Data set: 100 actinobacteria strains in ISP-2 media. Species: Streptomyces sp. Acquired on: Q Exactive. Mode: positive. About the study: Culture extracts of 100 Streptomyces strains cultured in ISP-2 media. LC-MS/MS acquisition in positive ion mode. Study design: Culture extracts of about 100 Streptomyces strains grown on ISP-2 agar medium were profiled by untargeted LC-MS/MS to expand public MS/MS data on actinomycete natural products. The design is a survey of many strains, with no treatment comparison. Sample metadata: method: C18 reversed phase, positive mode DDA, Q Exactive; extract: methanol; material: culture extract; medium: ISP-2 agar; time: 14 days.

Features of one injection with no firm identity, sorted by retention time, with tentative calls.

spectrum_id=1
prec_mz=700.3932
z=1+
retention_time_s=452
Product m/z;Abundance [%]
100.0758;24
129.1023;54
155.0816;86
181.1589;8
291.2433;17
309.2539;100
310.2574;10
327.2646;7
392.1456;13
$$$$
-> C36H54N5O9+; most likely C36H53N5O9 as [M+H]+. No structure assigned. Class: Carboxylic acids and derivatives.
Peaks:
392.1456 C18H22N3O7+
327.2646 C18H35N2O3+
309.2539 C18H33N2O2+
291.2433 C18H31N2O+
181.1589 C12H21O+
155.0816 C7H11N2O2+
129.1023 C6H13N2O+
100.0758 C5H10NO+

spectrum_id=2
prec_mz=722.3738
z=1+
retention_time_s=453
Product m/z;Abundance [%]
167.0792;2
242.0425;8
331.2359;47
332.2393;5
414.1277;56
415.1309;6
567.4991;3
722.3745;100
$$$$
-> C36H53N5NaO9+; most likely C36H53N5O9 as [M+Na]+. No structure assigned. Class: Carboxylic acids and derivatives.
Peaks:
722.3745 C36H53N5NaO9+ precursor
331.2359 C18H32N2NaO2+
167.0792 C6H12N2NaO2+

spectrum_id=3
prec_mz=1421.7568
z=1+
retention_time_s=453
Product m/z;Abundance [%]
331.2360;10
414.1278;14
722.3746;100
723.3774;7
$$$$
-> Ion formula probably C72H106N10NaO18+. This ion alone may not settle the call. Some main peaks are unassigned, so the spectrum may be mixed.

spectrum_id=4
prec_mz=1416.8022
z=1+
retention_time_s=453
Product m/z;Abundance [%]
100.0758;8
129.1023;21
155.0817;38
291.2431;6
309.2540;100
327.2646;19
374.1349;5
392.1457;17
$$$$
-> Ion formula probably C72H110N11O18+. This ion alone may not settle the call.
Peaks:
327.2646 C18H35N2O3+
309.2540 C18H33N2O2+
291.2431 C18H31N2O+
155.0817 C7H11N2O2+
129.1023 C6H13N2O+
100.0758 C5H10NO+

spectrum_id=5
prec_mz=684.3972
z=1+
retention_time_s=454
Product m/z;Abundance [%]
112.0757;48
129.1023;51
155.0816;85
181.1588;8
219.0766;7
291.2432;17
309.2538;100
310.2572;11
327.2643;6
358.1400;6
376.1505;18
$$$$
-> C36H54N5O8+; most likely C36H53N5O8 as [M+H]+. No structure assigned. Class: Carboxylic acids and derivatives.
Peaks:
376.1505 C18H22N3O6+
358.1400 C18H20N3O5+
327.2643 C18H35N2O3+
309.2538 C18H33N2O2+
291.2432 C18H31N2O+
219.0766 C11H11N2O3+
181.1588 C12H21O+
155.0816 C7H11N2O2+
129.1023 C6H13N2O+
112.0757 C6H10NO+

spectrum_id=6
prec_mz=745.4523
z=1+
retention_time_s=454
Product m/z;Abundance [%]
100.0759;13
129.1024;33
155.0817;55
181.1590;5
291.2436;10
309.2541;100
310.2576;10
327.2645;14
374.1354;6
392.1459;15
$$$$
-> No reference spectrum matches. Formula: undetermined. Low-mass fragments fit 155.0817 C7H11N2O2+, 129.1024 C6H13N2O+, 100.0759 C5H10NO+.

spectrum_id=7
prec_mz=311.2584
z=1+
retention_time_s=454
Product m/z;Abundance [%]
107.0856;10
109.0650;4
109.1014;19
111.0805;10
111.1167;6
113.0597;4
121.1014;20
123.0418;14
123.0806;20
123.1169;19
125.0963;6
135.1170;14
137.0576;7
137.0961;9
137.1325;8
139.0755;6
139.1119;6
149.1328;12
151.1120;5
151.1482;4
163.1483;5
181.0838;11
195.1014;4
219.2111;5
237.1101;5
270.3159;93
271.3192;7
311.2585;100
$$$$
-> Ion formula probably C19H35O3+.
Peaks:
311.2585 C19H35O3+ precursor
219.2111 C16H27+ loss of C3H8O3
163.1483 C12H19+ loss of C7H16O3
151.1482 C11H19+ loss of C8H16O3
151.1120 C10H15O+ loss of C9H20O2
149.1328 C11H17+ loss of C8H18O3
139.1119 C9H15O+ loss of C10H20O2
139.0755 C8H11O2+ loss of C11H24O
137.1325 C10H17+ loss of C9H18O3
137.0961 C9H13O+ loss of C10H22O2
135.1170 C10H15+ loss of C9H20O3
125.0963 C8H13O+ loss of C11H22O2
123.1169 C9H15+ loss of C10H20O3
123.0806 C8H11O+ loss of C11H24O2
121.1014 C9H13+ loss of C10H22O3
113.0597 C6H9O2+ loss of C13H26O
111.1167 C8H15+
111.0805 C7H11O+
109.1014 C8H13+
109.0650 C7H9O+
107.0856 C8H11+

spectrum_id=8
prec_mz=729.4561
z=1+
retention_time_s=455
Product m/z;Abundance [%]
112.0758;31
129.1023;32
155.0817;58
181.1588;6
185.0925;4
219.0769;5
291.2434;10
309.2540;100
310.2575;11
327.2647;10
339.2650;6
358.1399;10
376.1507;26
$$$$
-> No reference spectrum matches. Formula: undetermined. Low-mass fragments fit 155.0817 C7H11N2O2+, 129.1023 C6H13N2O+, 112.0758 C6H10NO+.

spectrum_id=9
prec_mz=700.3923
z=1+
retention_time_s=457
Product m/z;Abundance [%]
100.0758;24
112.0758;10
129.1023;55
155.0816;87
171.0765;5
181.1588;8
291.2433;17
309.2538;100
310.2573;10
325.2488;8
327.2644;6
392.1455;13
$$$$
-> C36H54N5O9+; most likely C36H53N5O9 as [M+H]+. No structure assigned. Class: Carboxylic acids and derivatives.
Peaks:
392.1455 C18H22N3O7+
327.2644 C18H35N2O3+
325.2488 C18H33N2O3+
309.2538 C18H33N2O2+
291.2433 C18H31N2O+
181.1588 C12H21O+
171.0765 C7H11N2O3+
155.0816 C7H11N2O2+
129.1023 C6H13N2O+
112.0758 C6H10NO+
100.0758 C5H10NO+

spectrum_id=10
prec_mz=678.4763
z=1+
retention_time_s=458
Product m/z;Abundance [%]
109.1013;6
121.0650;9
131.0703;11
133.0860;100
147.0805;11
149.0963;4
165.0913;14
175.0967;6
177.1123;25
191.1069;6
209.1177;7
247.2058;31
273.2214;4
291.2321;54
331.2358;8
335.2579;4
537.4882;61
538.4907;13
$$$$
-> Tentatively CCCCCCCCCc1ccc(OCCOCCOCCOCCOCCOCCOCCOCCOCCOCCO)cc1 or a related isomer (C35H64O11, [M+NH4]+). Class: Phenol ethers.
Peaks:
537.4882 C34H65O4+ loss of CH3NO7
335.2579 C21H35O3+
291.2321 C19H31O2+
273.2214 C19H29O+
247.2058 C17H27O+
209.1177 C12H17O3+
191.1069 C12H15O2+
177.1123 C8H17O4+
175.0967 C8H15O4+
165.0913 C10H13O2+
149.0963 C10H13O+
147.0805 C10H11O+
133.0860 C6H13O3+
131.0703 C6H11O3+
121.0650 C8H9O+
109.1013 C8H13+
Chance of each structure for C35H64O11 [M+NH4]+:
CCCCCCCCCc1ccc(OCCOCCOCCOCCOCCOCCOCCOCCOCCOCCO)cc1 0.20
CCCCCC(C)(CC)c1ccc(OCCOCCOCCOCCOCCOCCOCCOCCOCCOCCO)cc1 0.03
other 0.77

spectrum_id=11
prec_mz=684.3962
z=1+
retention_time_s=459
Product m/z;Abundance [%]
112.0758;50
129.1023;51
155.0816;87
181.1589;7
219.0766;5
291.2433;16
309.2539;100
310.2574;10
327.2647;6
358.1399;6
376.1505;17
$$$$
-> C36H54N5O8+; most likely C36H53N5O8 as [M+H]+. No structure assigned. Class: Carboxylic acids and derivatives.
Peaks:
376.1505 C18H22N3O6+
358.1399 C18H20N3O5+
327.2647 C18H35N2O3+
309.2539 C18H33N2O2+
291.2433 C18H31N2O+
219.0766 C11H11N2O3+
181.1589 C12H21O+
155.0816 C7H11N2O2+
129.1023 C6H13N2O+
112.0758 C6H10NO+

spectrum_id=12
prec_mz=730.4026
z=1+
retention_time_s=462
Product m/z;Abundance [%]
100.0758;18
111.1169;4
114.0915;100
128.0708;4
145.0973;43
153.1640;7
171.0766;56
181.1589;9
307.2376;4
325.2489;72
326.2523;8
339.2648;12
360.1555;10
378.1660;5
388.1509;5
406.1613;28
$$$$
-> Ion formula probably C37H56N5O10+. Class: Carboxylic acids and derivatives.
Peaks:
406.1613 C19H24N3O7+
388.1509 C19H22N3O6+
378.1660 C18H24N3O6+
360.1555 C18H22N3O5+
339.2648 C19H35N2O3+
325.2489 C18H33N2O3+
307.2376 C18H31N2O2+
181.1589 C12H21O+
171.0766 C7H11N2O3+
153.1640 C11H21+
145.0973 C6H13N2O2+
128.0708 C6H10NO2+
114.0915 C6H12NO+
111.1169 C8H15+
100.0758 C5H10NO+
Chance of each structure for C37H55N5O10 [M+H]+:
Nocardimicin A, CCCCCCCCCC(OC(=O)C(CCCCN(O)C(C)=O)NC(=O)c1coc(-c2ccccc2O)n1)C(C)C(=O)NC1CCCCN(O)C1=O 0.20
CCCCCCCC(OC(=O)C(CCCCNC=O)NC(=O)c1nc(-c2cc(OC)ccc2O)oc1C)C(C)(C)C(=O)NC1CCCCN(O)C1=O 0.06
CCCCCCCC(OC(=O)C(CCCCN(O)C=O)NC(=O)c1nc(-c2cccc(OC)c2)oc1C)C(C)(C)C(=O)NC1CCCCN(O)C1=O (in silico) 0.04
other 0.70

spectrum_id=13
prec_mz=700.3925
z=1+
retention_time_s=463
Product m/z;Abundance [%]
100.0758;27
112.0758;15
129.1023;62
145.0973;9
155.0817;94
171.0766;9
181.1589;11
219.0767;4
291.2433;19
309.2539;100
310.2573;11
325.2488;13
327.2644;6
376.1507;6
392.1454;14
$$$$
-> C36H54N5O9+; most likely C36H53N5O9 as [M+H]+. No structure assigned. Class: Carboxylic acids and derivatives.
Peaks:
392.1454 C18H22N3O7+
376.1507 C18H22N3O6+
327.2644 C18H35N2O3+
325.2488 C18H33N2O3+
309.2539 C18H33N2O2+
291.2433 C18H31N2O+
219.0767 C11H11N2O3+
181.1589 C12H21O+
171.0766 C7H11N2O3+
155.0817 C7H11N2O2+
145.0973 C6H13N2O2+
129.1023 C6H13N2O+
112.0758 C6H10NO+
100.0758 C5H10NO+

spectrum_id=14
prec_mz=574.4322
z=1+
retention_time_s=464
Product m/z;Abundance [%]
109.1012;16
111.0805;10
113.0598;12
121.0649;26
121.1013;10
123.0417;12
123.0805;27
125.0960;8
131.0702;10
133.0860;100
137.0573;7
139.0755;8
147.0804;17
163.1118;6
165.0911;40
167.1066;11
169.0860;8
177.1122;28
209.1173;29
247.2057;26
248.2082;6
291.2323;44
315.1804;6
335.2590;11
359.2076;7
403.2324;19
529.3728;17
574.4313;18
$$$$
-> Ion formula probably C31H60NO8+. The call may need more than this one scan.
Peaks:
574.4313 C31H60NO8+ precursor
529.3728 C29H53O8+ loss of C2H7N
403.2324 C20H35O8+ loss of C11H25N
359.2076 C18H31O7+
315.1804 C16H27O6+
291.2323 C19H31O2+
247.2057 C17H27O+
209.1173 C12H17O3+
169.0860 C9H13O3+
167.1066 C10H15O2+
165.0911 C10H13O2+
163.1118 C11H15O+
147.0804 C10H11O+
139.0755 C8H11O2+
131.0702 C6H11O3+
125.0960 C8H13O+
123.0805 C8H11O+
121.1013 C9H13+
121.0649 C8H9O+
113.0598 C6H9O2+
111.0805 C7H11O+
109.1012 C8H13+

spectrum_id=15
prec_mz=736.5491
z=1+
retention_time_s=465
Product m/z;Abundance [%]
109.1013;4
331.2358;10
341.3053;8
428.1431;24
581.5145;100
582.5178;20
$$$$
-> Ion formula probably C39H79NO9P+. Class: Glycerophospholipids.
Peaks:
581.5145 C36H69O5+ loss of C3H10NO4P
341.3053 C21H41O3+
109.1013 C8H13+
